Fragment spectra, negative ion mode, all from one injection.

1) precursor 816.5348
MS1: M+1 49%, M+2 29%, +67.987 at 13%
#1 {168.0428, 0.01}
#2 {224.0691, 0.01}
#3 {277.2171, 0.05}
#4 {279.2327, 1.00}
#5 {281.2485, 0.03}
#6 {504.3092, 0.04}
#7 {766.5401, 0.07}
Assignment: Best ion formula, uncertain: C44H80ClNO8P-. Estimated probability 0.66. RT = 10.6 min Energy setting: 30.
Peak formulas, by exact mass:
- 277.2171 C18H29O2-
- 279.2327 C18H31O2-

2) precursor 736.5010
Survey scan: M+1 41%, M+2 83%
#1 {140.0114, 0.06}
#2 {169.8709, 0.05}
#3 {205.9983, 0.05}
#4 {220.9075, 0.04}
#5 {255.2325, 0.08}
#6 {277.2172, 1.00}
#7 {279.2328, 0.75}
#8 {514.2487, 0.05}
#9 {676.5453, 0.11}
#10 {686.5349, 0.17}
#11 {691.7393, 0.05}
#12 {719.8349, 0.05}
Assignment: Candidate ion formulas, none certain: C41H70NO10-, score 0.51. The first would be C41H71NO10 as [M-H]-. If C41H70NO10-: peaks explained: 279.2328 C18H31O2-, 277.2172 C18H29O2-, 255.2325 C16H31O2-. RT = 10.6 min Energy setting: 30.

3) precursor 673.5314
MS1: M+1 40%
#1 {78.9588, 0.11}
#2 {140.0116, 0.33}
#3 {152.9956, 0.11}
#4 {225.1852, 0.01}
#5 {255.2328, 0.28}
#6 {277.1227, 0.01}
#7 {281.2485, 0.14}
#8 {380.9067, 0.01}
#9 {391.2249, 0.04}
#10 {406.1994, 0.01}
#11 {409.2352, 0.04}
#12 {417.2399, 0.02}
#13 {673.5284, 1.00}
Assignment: A weak lead: PE-Cer 35:1;O2, C37H75N2O6P, [M-H]-. Estimated probability 0.65. RT = 11.3 min Energy setting: 30.
Peak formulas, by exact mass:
- 78.9588 O3P-
- 140.0116 C2H7NO4P-
- 152.9956 C3H6O5P-
- 225.1852 C14H25O2-
- 255.2328 C16H31O2-
- 281.2485 C18H33O2-
- 391.2249 C19H36O6P-
- 417.2399 C21H38O6P-
- 673.5284 precursor

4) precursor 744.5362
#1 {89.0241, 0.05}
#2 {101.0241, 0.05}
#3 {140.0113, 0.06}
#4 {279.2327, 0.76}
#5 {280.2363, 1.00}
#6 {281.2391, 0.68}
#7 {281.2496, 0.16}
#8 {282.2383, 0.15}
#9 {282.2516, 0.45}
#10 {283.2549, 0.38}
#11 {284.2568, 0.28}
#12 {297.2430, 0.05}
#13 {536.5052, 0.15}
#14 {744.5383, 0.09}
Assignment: No confident match or formula. RT = 11.0 min Energy setting: 30.

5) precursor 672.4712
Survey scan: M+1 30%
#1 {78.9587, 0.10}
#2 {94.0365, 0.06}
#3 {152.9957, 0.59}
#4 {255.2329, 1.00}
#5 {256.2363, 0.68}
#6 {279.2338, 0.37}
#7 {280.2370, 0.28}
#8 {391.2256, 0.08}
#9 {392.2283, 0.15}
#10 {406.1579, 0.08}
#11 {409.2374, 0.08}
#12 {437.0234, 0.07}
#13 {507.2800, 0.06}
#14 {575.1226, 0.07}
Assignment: A weak lead: PA 34:2, C37H69O8P, [M-H]-. The selected precursor is its M+1 isotope peak. Estimated probability 0.50. RT = 10.6 min Energy setting: 30.

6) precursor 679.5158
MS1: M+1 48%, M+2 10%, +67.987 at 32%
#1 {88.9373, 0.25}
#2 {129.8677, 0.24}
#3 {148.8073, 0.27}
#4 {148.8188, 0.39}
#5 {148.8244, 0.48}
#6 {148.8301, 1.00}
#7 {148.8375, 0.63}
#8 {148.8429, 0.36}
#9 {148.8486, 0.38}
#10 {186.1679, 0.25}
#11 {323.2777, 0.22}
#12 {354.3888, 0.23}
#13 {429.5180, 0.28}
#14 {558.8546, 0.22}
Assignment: Best ion formula, uncertain: C40H71O8-. A better scan would help confirm this. Some main peaks are unassigned, so the spectrum may be mixed. RT = 10.1 min Energy setting: 30.

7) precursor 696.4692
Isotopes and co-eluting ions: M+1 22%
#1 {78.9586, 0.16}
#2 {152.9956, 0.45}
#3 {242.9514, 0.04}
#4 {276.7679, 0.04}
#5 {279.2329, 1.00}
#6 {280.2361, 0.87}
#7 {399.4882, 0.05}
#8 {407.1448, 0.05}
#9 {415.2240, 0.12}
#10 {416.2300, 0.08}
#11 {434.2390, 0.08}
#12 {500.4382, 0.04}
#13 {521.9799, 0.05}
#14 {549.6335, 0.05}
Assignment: Likely the lipid PA 36:4 (C39H69O8P, [M-H]-). The selected precursor is its M+1 isotope peak. Estimated probability 0.89. RT = 10.0 min Energy setting: 30.

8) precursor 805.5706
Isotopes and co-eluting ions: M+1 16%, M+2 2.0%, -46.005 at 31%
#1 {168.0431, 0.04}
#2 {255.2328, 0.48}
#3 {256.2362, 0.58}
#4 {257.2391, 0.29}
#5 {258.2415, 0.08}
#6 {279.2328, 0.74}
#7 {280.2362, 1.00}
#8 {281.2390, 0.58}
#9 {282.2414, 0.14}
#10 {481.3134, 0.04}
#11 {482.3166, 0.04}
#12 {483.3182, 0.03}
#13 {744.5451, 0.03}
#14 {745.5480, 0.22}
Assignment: Composition C42H82N2O10P-; not identified further. Another ion of the same compound would help confirm this. Estimated probability 0.91. RT = 11.1 min Energy setting: 30.
Peak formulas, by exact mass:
- 168.0431 C4H11NO4P-
- 255.2328 C16H31O2-
- 279.2328 C18H31O2-
- 745.5480 C40H78N2O8P- loss of C2H4O2

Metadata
Organism: Helicoverpa armigera
Mass spectrometer: Thermo Fusion Tribrid Orbitrap
Preparation in this study: Lipids extracted from whole larvae with MTBE/methanol/water (Matyash); reversed-phase UPLC, Orbitrap Fusion Tribrid, ESI positive and negative modes, MS1 120,000 resolution, data-dependent MS/MS.
Treatment: artificial diet (control)
Material: whole larvae
Medium: artificial diet
Method: negative mode
Time: early response (0.5-6 h)
Study: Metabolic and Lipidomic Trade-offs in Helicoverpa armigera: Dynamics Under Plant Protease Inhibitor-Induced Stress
